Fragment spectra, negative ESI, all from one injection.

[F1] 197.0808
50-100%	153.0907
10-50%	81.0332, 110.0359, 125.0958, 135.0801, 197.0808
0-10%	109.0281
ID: Best ion formula, uncertain: C10H13O4-.

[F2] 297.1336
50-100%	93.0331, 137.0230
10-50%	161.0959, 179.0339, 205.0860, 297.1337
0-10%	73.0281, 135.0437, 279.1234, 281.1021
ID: Likely 11,12-dihydroxysydonic acid, CC(O)(CO)CCCC(C)(O)c1ccc(C(=O)O)cc1O (C15H22O6, [M-H]-).

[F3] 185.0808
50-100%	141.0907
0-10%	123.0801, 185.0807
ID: Ion C9H13O4-, likely [M-H]- of C9H14O4; structure open.

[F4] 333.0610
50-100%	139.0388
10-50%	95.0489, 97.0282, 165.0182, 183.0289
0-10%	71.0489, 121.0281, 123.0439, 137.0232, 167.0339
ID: Ion C16H13O8-, likely [M-H]- of C16H14O8; structure open.

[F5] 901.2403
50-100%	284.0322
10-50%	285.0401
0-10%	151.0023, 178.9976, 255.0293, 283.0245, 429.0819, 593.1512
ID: Ion C42H45O22-, likely [M-H]- of C42H46O22; structure open. Likely class: Flavonoids.
Peak assignments: 284.0322 C15H8O6-• | 285.0401 C15H9O6- | 593.1512 C27H29O15-
Chance of each structure for C42H46O22 [M-H]-: CC1OC(OC2C(Oc3c(-c4ccc(O)cc4)oc4cc(OC5OC(COC(=O)C=Cc6ccc(O)cc6)C(O)C(O)C5O)cc(O)c4c3=O)OC(CO)C(O)C2O)C(O)C(O)C1O: 23% | CC1OC(Oc2c(-c3ccc(O)cc3)oc3cc(OC4OC(CO)C(O)C(O)C4O)cc(O)c3c2=O)C(OC2OC(COC(=O)C=Cc3ccc(O)cc3)C(O)C(O)C2O)C(O)C1O: 9% | Kaempferol 3-neohesperidoside-7-(2''-p-coumarylglucoside), CC1OC(OC2C(Oc3c(-c4ccc(O)cc4)oc4cc(OC5OC(CO)C(O)C(O)C5OC(=O)C=Cc5ccc(O)cc5)cc(O)c4c3=O)OC(CO)C(O)C2O)C(O)C(O)C1O: 6% | other: 62%

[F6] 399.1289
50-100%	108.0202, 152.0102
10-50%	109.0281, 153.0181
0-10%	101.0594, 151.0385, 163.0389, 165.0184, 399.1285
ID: Best ion formula, uncertain: C18H23O10-.

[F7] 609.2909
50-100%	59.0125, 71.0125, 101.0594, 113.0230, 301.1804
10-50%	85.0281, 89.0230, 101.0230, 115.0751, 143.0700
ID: Ion C31H45O12-, likely [M-H]- of C31H46O12; structure open.

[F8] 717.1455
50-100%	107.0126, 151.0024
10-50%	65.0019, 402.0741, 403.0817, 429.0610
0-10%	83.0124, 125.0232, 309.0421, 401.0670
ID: Ion C36H29O16-, likely [M-H]- of C36H30O16; structure open.

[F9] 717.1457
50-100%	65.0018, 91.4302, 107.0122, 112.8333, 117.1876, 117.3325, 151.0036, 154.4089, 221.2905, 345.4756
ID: Best ion formula, uncertain: C36H29O16-. Some main peaks are unassigned, so the spectrum may be mixed.

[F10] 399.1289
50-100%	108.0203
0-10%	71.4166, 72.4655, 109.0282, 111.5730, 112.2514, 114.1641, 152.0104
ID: Best ion formula, uncertain: C18H23O10-.

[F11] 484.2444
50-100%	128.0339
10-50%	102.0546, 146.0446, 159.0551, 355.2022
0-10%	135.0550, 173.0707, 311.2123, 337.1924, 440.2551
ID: Ion formula C26H34N3O6-; adduct and structure open.

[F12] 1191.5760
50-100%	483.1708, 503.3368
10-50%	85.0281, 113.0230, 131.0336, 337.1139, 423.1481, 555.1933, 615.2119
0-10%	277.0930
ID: Ion C57H91O26-, likely [M+HCOO]- of C56H90O24; structure open. Likely class: Prenol lipids.
Peak assignments: 277.0930 C11H17O8- | 337.1139 C13H21O10- | 483.1708 C19H31O14- | 503.3368 C30H47O6-

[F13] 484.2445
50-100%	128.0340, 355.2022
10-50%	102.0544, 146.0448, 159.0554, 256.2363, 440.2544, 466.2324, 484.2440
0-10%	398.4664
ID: Ion formula C26H34N3O6-; adduct and structure open. This scan alone may not settle the call.

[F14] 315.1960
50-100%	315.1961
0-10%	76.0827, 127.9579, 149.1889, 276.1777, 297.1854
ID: Best ion formula, uncertain: C20H27O3-.

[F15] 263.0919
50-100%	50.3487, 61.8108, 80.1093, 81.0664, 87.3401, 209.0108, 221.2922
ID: Ion formula C14H15O5-; adduct and structure open. This scan alone may not settle the call. Some main peaks are unassigned, so the spectrum may be mixed.

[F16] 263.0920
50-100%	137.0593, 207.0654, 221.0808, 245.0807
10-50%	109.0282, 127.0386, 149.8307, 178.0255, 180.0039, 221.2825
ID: Ion formula C14H15O5-; adduct and structure open.
